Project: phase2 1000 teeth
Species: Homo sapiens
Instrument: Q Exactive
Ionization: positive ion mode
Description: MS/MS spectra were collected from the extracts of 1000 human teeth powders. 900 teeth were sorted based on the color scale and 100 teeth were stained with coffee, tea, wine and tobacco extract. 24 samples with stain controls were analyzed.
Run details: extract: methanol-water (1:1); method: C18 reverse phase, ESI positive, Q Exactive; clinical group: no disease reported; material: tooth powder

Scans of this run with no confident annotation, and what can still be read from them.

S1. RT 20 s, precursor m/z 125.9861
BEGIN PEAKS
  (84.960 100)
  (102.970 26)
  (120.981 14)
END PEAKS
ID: Probably not a sample metabolite as such: calcium adduct ion, CaC3H4NO2+.

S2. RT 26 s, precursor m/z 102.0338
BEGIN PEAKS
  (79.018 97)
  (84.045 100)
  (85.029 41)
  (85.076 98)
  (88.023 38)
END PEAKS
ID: Formula: undetermined. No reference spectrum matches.

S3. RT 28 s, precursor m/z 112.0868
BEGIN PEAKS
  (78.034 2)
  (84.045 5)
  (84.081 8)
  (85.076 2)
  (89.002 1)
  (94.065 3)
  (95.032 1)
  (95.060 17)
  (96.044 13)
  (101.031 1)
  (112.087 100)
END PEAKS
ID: C5H10N3+; most likely C5H9N3 as [M+H]+. No structure assigned.

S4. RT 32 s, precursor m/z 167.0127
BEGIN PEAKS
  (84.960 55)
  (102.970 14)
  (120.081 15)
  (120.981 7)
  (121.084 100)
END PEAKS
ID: Probably not a sample metabolite as such: calcium adduct ion, CaC5H7N2O2+. A better scan would help confirm this.

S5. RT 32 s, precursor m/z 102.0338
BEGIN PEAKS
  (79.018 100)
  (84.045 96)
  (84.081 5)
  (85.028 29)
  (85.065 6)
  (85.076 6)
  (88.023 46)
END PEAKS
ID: Formula: undetermined. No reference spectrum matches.

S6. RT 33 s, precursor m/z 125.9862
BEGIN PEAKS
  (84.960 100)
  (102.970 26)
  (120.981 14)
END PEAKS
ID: Probably not a sample metabolite as such: calcium adduct ion, CaC3H4NO2+.

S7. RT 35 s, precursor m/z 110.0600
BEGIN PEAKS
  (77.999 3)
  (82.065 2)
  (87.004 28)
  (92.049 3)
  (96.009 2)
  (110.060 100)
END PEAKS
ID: Best ion formula, uncertain: C6H8NO+.

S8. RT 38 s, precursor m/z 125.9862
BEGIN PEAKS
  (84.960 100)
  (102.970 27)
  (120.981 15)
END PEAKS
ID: Probably not a sample metabolite as such: calcium adduct ion, CaC3H4NO2+.

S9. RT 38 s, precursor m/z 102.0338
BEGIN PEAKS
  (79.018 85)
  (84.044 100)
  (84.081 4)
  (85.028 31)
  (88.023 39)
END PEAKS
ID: Formula: undetermined. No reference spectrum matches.

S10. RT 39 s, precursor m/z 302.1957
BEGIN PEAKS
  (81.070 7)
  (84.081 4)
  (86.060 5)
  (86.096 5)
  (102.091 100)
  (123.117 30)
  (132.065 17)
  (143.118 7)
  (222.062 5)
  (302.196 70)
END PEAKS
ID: Tentatively CC1(C)CC(OC(=O)CCC(=O)O)CC(C)(C)N1CCO (C15H27NO5, [M+H]+).
Chance of each structure for C15H27NO5 [M+H]+: CC1(C)CC(OC(=O)CCC(=O)O)CC(C)(C)N1CCO 0.56; CC1(C)CC(O)CC(C)(C)N1CCOC(=O)CCC(=O)O 0.07; CCON1C(C)(C)CC(OC(=O)CCC(=O)O)CC1(C)C 0.03; none of these 0.34
Assigned peaks: 81.070 = C6H9+; 84.081 = C5H10N+; 86.060 = C4H8NO+; 86.096 = C5H12N+; 102.091 = C5H12NO+; 123.117 = C9H15+; 132.065 = C5H10NO3+; 302.196 = C15H28NO5+ precursor

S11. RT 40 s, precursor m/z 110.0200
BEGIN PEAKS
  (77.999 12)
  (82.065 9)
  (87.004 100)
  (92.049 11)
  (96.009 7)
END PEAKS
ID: Probably not a sample metabolite as such: magnesium adduct ion, MgC2H4N3O+. A better scan would help confirm this.

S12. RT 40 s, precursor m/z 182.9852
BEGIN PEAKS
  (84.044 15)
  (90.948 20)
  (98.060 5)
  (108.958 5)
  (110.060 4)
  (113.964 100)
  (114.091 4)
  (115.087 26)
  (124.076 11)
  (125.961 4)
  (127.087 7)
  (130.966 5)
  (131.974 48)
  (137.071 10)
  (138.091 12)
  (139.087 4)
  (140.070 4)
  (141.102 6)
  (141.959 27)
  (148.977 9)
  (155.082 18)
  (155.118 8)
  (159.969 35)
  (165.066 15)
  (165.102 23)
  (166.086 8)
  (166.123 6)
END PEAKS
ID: Probably not a sample metabolite as such: iron adduct ion, FeC5H7N2O2+.

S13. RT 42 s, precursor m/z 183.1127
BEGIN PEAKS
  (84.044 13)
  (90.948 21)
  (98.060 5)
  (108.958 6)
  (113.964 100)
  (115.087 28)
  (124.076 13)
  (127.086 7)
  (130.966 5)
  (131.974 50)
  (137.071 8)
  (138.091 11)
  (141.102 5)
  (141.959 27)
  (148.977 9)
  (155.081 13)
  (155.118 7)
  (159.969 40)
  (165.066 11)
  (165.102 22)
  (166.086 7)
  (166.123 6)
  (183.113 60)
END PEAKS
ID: Ion formula C9H15N2O2+; adduct and structure open. A better scan would help confirm this. Some main peaks are unassigned, so the spectrum may be mixed.

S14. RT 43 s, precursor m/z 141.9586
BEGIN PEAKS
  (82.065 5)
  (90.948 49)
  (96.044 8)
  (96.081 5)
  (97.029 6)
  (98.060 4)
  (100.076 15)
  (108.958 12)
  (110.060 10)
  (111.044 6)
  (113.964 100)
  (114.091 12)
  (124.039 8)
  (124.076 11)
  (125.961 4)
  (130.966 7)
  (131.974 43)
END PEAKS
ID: Probably not a sample metabolite as such: iron adduct ion, FeC3H4NO2+.

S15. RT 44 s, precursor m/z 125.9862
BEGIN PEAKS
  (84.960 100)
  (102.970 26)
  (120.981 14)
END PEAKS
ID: Probably not a sample metabolite as such: calcium adduct ion, CaC3H4NO2+.

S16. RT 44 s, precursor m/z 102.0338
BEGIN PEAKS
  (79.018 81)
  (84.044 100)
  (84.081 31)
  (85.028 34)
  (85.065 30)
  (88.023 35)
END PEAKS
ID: Formula: undetermined. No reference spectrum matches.

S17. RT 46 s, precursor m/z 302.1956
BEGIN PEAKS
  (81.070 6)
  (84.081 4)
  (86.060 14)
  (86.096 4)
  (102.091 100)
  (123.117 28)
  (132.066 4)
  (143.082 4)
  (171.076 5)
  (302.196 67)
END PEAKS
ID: Tentatively CC1(C)CC(OC(=O)CCC(=O)O)CC(C)(C)N1CCO (C15H27NO5, [M+H]+).
Chance of each structure for C15H27NO5 [M+H]+: CC1(C)CC(OC(=O)CCC(=O)O)CC(C)(C)N1CCO 0.63; CC1(C)CC(O)CC(C)(C)N1CCOC(=O)CCC(=O)O 0.05; CCON1C(C)(C)CC(OC(=O)CCC(=O)O)CC1(C)C 0.04; CC(O)N1C(C)(C)CC(OC(=O)CCC(=O)O)CC1(C)C 0.03; none of these 0.25
Assigned peaks: 81.070 = C6H9+; 84.081 = C5H10N+; 86.060 = C4H8NO+; 86.096 = C5H12N+; 102.091 = C5H12NO+; 123.117 = C9H15+; 132.066 = C5H10NO3+; 302.196 = C15H28NO5+ precursor

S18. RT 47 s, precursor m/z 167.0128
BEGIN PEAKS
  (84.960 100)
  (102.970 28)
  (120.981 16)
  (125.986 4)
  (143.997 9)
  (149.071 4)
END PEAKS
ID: Reads as inorganic or metal-containing ion.

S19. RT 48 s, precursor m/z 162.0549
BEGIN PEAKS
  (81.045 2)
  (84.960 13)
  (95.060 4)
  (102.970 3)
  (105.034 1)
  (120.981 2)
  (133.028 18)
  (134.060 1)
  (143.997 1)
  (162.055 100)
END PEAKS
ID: Best ion formula, uncertain: C9H8NO2+.
